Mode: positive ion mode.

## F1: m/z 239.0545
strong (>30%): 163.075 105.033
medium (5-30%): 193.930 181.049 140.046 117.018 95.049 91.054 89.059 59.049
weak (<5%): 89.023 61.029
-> Ion formula probably C11H11O6+. Eluted at 132 s.
Annotated peaks: 59.049 = C3H7O+; 61.029 = C2H5O2+; 89.023 = C3H5O3+; 91.054 = C7H7+; 95.049 = C6H7O+; 105.033 = C7H5O+; 117.018 = C4H5O4+; 181.049 = C9H9O4+
Ranked candidates for C11H10O6 [M+H]+: 2-(benzoyloxy)butanedioic acid, O=C(O)CC(OC(=O)c1ccccc1)C(=O)O (0.19); none of these (0.81)

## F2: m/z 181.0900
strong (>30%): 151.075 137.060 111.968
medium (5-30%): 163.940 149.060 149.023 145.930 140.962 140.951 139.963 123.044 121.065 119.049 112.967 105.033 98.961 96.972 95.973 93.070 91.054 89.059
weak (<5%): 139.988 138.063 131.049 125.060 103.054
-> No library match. No formula scored well. Low-mass fragments fit 89.059 C4H9O2+. Eluted at 146 s.

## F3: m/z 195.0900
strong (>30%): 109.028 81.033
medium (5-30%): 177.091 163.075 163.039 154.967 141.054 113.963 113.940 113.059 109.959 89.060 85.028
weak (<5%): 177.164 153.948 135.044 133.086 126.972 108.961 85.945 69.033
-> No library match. No formula scored well. Low-mass fragments fit 89.060 C4H9O2+. Eluted at 151 s.

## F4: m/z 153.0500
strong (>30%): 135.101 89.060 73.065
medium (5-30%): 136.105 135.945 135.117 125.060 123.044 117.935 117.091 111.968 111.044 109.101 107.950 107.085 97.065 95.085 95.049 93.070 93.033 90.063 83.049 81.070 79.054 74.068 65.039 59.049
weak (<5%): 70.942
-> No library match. No formula scored well. Low-mass fragments fit 65.039 C5H5+. Eluted at 157 s.

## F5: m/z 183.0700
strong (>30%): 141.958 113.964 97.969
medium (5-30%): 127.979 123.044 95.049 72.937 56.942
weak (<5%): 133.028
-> Reads as iron adduct ion (FeC8H17N+). Eluted at 169 s.

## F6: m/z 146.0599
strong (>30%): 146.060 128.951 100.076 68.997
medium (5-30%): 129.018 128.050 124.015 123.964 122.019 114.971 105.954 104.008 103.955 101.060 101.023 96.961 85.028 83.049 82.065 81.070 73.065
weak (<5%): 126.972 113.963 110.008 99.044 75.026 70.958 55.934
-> Ion formula probably C9H8NO+. Some main peaks are unassigned, so the spectrum may be mixed. Eluted at 191 s.

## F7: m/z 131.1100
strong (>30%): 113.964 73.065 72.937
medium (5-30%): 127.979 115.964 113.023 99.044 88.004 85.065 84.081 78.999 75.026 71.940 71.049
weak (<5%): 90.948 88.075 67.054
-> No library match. No formula scored well. Eluted at 197 s.

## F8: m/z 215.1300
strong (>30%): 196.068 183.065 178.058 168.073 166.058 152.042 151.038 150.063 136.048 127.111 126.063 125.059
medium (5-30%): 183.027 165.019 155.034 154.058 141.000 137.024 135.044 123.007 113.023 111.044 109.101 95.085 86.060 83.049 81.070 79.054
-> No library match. No formula scored well. Low-mass fragments fit 109.101 C8H13+, 95.085 C7H11+, 81.070 C6H9+, 79.054 C6H7+. Eluted at 204 s.

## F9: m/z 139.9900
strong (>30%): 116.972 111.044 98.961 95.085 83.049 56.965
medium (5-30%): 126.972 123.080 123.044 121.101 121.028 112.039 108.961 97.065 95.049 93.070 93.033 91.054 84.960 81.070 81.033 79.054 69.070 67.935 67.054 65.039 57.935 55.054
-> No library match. No formula scored well. Eluted at 216 s.

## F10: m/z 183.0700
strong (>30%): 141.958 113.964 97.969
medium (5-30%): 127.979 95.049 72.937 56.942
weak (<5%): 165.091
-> Reads as iron adduct ion (FeC8H17N+). Eluted at 216 s.

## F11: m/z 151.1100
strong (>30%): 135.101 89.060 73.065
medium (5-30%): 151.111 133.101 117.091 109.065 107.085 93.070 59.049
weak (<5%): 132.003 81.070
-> The ion is C10H15O+. Some main peaks are unassigned, so the spectrum may be mixed. Eluted at 218 s.

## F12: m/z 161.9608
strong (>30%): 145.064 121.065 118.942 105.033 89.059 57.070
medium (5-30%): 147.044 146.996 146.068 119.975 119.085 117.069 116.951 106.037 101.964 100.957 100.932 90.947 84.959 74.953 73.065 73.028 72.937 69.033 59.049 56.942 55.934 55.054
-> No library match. No formula scored well. Eluted at 219 s.

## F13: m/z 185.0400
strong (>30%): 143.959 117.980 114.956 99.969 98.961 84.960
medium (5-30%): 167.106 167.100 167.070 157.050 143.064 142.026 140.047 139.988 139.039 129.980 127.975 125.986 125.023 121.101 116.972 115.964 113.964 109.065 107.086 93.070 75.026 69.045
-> Reads as inorganic or metal-containing ion. Eluted at 239 s.

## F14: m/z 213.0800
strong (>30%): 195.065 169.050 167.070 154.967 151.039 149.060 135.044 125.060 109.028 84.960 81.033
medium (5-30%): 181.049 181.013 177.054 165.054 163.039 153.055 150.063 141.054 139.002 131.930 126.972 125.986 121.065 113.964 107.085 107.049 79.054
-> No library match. No formula scored well. Low-mass fragments fit 107.085 C8H11+, 79.054 C6H7+. Eluted at 241 s.

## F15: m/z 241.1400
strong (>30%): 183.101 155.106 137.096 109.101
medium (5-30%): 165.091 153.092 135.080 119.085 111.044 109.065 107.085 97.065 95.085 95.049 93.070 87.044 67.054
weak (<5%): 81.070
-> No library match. No formula scored well. Low-mass fragments fit 87.044 C4H7O2+. Eluted at 243 s.

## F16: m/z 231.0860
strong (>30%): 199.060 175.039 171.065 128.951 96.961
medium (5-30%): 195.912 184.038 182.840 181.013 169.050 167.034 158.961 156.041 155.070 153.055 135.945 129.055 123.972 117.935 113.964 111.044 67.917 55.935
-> Ion formula probably C10H15O6+. Another ion of the same compound would help confirm this. Eluted at 247 s.
Annotated peaks: 111.044 = C6H7O2+; 129.055 = C6H9O3+; 153.055 = C8H9O3+; 155.070 = C8H11O3+; 167.034 = C8H7O4+; 169.050 = C8H9O4+; 171.065 = C8H11O4+; 199.060 = C9H11O5+

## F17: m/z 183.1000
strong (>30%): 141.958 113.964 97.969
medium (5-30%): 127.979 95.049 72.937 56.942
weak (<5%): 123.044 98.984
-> Ion formula probably C10H15O3+. This spectrum alone may not be enough to confirm it. Some main peaks are unassigned, so the spectrum may be mixed. Eluted at 247 s.

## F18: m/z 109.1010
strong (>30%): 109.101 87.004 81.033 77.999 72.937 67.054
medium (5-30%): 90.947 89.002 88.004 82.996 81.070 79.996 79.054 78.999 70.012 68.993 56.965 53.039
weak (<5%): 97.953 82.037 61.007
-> Ion formula probably C8H13+. May be an in-source fragment. Some main peaks are unassigned, so the spectrum may be mixed. Eluted at 253 s.

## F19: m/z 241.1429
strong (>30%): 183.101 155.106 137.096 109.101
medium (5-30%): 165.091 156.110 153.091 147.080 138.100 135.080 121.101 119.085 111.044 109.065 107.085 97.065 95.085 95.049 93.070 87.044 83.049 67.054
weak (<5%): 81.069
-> C13H21O4+; most likely C13H20O4 as [M+H]+. No structure assigned. Eluted at 254 s.
Annotated peaks: 67.054 = C5H7+; 81.069 = C6H9+; 83.049 = C5H7O+; 87.044 = C4H7O2+; 93.070 = C7H9+; 95.049 = C6H7O+; 95.085 = C7H11+; 97.065 = C6H9O+; 107.085 = C8H11+; 109.065 = C7H9O+; 109.101 = C8H13+; 111.044 = C6H7O2+; 119.085 = C9H11+; 121.101 = C9H13+; 135.080 = C9H11O+; 137.096 = C9H13O+; 147.080 = C10H11O+; 153.091 = C9H13O2+; 155.106 = C9H15O2+; 165.091 = C10H13O2+; 183.101 = C10H15O3+

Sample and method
Organisms in the study include: Bacteria, Fungi
Acquired on: Q Exactive Plus
Extract: 50% methanol soak
Material: wood shavings extract
Method: reverse phase LC-MS/MS, Q Exactive Plus
Title: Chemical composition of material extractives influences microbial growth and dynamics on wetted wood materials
Tags: metabolomics, built environment, wood
Accession: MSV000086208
